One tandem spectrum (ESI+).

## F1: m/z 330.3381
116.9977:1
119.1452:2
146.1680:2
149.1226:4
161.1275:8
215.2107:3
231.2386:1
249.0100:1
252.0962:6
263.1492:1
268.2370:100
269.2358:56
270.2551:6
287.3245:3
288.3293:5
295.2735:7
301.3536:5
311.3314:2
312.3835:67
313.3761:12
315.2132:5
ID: Best ion formula, uncertain: C20H44NO2+. This scan alone may not settle the call. Some main peaks are unassigned, so the spectrum may be mixed. RT = 11.4 min

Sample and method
Organism: Homo sapiens
Instrument: LTQ Orbitrap Velos
Treatment: viral protein S plasmid
Material: cells
Time: 48 h
Strain: HEK293T
Study: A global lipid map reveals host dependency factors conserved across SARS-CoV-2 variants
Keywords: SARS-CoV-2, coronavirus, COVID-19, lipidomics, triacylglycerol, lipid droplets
